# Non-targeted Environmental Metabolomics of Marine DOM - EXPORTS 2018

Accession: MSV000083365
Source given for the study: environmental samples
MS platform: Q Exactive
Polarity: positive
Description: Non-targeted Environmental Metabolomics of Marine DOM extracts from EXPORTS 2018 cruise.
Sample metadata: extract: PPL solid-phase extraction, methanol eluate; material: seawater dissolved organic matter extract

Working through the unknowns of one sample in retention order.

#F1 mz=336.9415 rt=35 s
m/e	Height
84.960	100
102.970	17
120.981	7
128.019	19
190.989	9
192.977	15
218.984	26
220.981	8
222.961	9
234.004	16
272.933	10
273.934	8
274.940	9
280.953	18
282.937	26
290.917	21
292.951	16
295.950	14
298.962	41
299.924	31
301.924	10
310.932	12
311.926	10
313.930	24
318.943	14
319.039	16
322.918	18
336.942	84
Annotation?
Reads as inorganic or metal-containing ion. Estimated probability 0.80.

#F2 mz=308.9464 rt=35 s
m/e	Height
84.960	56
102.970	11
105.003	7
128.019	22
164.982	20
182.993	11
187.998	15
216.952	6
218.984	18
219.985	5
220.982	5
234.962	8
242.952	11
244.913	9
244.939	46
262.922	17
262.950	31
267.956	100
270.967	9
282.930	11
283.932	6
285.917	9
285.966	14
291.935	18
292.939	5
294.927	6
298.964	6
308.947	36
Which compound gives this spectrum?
Reads as inorganic or metal-containing ion. Estimated probability 0.65.

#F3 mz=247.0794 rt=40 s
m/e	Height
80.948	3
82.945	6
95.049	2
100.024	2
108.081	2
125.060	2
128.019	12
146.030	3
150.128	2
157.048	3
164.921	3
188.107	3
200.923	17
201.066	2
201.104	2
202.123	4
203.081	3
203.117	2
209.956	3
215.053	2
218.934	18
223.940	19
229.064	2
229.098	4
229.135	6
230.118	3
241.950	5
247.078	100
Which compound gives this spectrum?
Precursor loses CH4O to 215.053. By mass alone: 95.049 C6H7O+.

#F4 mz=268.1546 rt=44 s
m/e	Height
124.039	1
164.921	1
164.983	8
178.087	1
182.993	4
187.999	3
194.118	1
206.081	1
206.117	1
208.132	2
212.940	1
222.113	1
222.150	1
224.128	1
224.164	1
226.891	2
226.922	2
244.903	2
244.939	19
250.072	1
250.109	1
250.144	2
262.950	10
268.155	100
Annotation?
Ion formula C14H22NO4+; adduct and structure open. A better scan would help confirm this.

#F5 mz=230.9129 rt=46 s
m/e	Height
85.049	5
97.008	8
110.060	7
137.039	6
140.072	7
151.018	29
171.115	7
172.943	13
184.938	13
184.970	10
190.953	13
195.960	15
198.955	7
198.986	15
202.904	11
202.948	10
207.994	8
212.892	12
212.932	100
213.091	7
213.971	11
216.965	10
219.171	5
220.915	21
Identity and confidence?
Reads as inorganic or metal-containing ion. Estimated probability 0.65.

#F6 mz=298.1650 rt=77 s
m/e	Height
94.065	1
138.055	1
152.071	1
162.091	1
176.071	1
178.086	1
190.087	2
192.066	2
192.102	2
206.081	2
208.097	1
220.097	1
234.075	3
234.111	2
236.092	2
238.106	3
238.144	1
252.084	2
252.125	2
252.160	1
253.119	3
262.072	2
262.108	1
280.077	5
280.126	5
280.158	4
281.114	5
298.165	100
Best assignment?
Ion formula probably C15H24NO5+. This ion alone may not settle the call.

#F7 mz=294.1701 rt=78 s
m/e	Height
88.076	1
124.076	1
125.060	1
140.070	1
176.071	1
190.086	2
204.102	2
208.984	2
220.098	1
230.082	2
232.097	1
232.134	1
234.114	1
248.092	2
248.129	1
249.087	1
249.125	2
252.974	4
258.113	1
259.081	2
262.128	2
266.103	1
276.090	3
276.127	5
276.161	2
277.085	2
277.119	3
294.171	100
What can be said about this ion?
Ion formula probably C16H24NO4+.

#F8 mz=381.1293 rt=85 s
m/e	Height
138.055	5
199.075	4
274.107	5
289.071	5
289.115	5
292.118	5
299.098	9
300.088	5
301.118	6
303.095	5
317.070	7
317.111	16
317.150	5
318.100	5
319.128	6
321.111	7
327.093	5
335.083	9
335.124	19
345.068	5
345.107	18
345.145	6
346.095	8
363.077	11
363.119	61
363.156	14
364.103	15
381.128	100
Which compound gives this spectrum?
Reads as metal adduct ion. Estimated probability 0.64.

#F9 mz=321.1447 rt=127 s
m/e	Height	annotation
110.060	7	C6H8NO+
124.076	10	C7H10NO+
136.076	8	C8H10NO+
145.101	7	C11H13+
152.070	8	C8H10NO2+
164.071	7	C9H10NO2+
188.107	9	C12H14NO+
216.102	11	C13H14NO2+
232.097	8	C13H14NO3+ loss of C3H7NO2
233.129	9	C13H17N2O2+ loss of C3H4O3
234.112	11	C13H16NO3+ loss of C3H5NO2
235.108	8	C12H15N2O3+ loss of C4H6O2
243.113	7	C14H15N2O2+ loss of C2H6O3
259.107	20
260.091	13	C14H14NO4+ loss of C2H7NO
261.123	18	C14H17N2O3+ loss of C2H4O2
262.107	7	C14H16NO4+ loss of C2H5NO
263.103	13	C13H15N2O4+ loss of C3H6O
277.118	42	C14H17N2O4+ loss of C2H4O
278.103	13	C14H16NO5+ loss of C2H5N
279.135	12	C14H19N2O4+ loss of C2H2O
287.101	23
287.137	7
288.087	8
291.098	8	C14H15N2O5+ loss of C2H6
305.113	100	C15H17N2O5+ loss of CH4
305.150	34
306.098	30
What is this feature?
Ion formula C16H21N2O5+; adduct and structure open. A better scan would help confirm this. Estimated probability 0.94.

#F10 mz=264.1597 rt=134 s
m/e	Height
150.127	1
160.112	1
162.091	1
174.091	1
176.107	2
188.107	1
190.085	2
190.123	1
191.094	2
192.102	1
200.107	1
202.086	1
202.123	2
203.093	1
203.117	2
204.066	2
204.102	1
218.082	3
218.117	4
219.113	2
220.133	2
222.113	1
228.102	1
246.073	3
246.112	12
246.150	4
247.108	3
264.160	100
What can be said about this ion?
Ion formula probably C15H22NO3+.

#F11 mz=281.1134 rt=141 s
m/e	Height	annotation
124.076	9	C7H10NO+
147.081	6	C10H11O+
163.087	10	C9H11N2O+
175.075	5
177.103	9	C10H13N2O+
179.118	6	C10H15N2O+
181.096	5	C9H13N2O2+
190.087	5	C11H12NO2+ loss of C2H5NO3
192.102	7	C11H14NO2+ loss of C2H3NO3
193.134	19	C11H17N2O+ loss of C2O4
207.114	10
217.135	6
218.082	8	C12H12NO3+ loss of CH5NO2
218.118	5
219.114	12	C12H15N2O2+ loss of CH2O3
219.149	9
220.098	7	C12H14NO3+ loss of CH3NO2
221.095	11
235.107	12	C12H15N2O3+ loss of CH2O2
235.145	7
236.091	8
237.123	14	C12H17N2O3+ loss of CO2
245.129	15
263.103	44	C13H15N2O4+ loss of H2O
263.139	56
264.087	11	C13H14NO5+ loss of NH3
264.121	7
281.114	100	precursor
Best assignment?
Ion formula probably C13H17N2O5+. Estimated probability 0.67.

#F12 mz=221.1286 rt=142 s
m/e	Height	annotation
105.070	1
146.084	2
147.080	1
151.087	1
160.087	3
161.095	1	C11H13O+ loss of CH4N2O
163.087	1
175.050	1
175.075	1
175.088	1
175.123	7	C11H15N2+ loss of CH2O2
176.071	1
176.107	2	C11H14NO+ loss of CH3NO
177.066	2	C9H9N2O2+ loss of C3H8
177.102	1	C10H13N2O+ loss of C2H4O
177.138	1	C11H17N2+ loss of CO2
179.082	1
188.094	1
193.061	3
193.098	1	C10H13N2O2+ loss of C2H4
193.134	6	C11H17N2O+ loss of CO
203.046	2
203.083	4
203.118	21	C12H15N2O+ loss of H2O
204.066	1
204.101	1	C12H14NO2+ loss of NH3
204.138	1
221.128	100	precursor
Annotation?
Ion C12H17N2O2+, likely [M+H]+ of C12H16N2O2; structure open. Estimated probability 0.75.

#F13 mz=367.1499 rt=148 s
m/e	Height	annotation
124.076	5	C7H10NO+
159.081	5	C11H11O+
173.096	5	C12H13O+
201.091	5	C13H13O2+
213.091	5	C14H13O2+
215.105	6
229.087	5	C14H13O3+
257.077	7	C10H13N2O6+
257.119	6
275.095	6
277.117	6
285.077	6
285.118	6
289.116	5	C12H19NO7+•
303.092	10
303.126	11
304.120	5
305.150	5	C16H21N2O4+ loss of CH2O3
321.109	10	C15H17N2O6+ loss of C2H6O
321.140	10
331.087	7
331.127	14
332.112	7
335.125	5	C16H19N2O6+ loss of CH4O
349.100	22
349.140	37	C17H21N2O6+ loss of H2O
350.128	9
367.150	100	precursor
Which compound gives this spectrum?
Ion formula probably C17H23N2O7+. This ion alone may not settle the call. Estimated probability 0.51.

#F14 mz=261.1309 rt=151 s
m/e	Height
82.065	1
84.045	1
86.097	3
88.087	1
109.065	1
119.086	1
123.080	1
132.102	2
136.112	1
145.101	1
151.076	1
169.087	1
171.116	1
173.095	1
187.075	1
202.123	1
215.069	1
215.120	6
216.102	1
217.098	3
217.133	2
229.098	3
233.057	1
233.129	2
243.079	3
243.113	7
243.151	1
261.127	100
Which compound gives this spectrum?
By mass alone: 145.101 C11H13+, 136.112 C9H14N+, 132.102 C6H14NO2+, 119.086 C9H11+, 109.065 C7H9O+, 88.087 C3H10N3+, 86.097 C5H12N+, 84.045 C4H6NO+, 82.065 C5H8N+.

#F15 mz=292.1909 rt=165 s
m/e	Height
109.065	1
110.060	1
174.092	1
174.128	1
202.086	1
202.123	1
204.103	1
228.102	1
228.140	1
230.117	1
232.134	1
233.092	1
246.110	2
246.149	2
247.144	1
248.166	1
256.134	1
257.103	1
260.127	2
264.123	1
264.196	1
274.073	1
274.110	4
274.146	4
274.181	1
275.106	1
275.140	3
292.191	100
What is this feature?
Precursor loses H2O to 274.181, CO to 264.196, C2H6O to 246.149. By mass alone: 174.128 C12H16N+, 110.060 C6H8NO+, 109.065 C7H9O+.

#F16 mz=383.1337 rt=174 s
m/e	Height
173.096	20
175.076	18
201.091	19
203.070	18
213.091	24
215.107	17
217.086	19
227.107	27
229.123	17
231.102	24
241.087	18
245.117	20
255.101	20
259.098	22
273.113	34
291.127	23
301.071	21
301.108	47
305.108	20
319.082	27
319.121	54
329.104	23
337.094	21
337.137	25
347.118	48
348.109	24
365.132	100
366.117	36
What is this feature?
Precursor loses C6H12O6 to 203.070.

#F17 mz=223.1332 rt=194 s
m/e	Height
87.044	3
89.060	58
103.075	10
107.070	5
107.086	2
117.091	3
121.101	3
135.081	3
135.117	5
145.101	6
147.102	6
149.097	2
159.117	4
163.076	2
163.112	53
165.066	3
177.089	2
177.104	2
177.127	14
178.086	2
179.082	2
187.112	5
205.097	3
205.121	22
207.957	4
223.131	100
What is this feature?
Precursor loses CH2O2 to 177.127, C2H4O2 to 163.112. By mass alone: 163.112 C11H15O+, 159.117 C12H15+, 145.101 C11H13+, 135.117 C10H15+, 103.075 C5H11O2+, 89.060 C4H9O2+.

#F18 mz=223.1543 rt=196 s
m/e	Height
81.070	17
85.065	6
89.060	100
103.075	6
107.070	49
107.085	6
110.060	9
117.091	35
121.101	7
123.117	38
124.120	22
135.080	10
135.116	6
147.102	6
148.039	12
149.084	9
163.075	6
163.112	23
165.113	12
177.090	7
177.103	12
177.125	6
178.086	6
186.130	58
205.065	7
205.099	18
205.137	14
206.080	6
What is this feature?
By mass alone: 165.113 C7H17O4+, 147.102 C7H15O3+, 117.091 C6H13O2+, 110.060 C6H8NO+, 107.070 C4H11O3+, 103.075 C5H11O2+, 89.060 C4H9O2+.

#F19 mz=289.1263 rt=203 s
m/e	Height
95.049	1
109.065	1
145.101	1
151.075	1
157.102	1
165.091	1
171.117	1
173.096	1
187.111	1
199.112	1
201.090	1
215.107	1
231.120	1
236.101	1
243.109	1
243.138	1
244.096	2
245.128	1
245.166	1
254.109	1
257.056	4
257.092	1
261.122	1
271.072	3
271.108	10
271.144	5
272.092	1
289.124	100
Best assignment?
By mass alone: 171.117 C13H15+, 165.091 C10H13O2+, 157.102 C12H13+, 145.101 C11H13+, 109.065 C7H9O+, 95.049 C6H7O+.
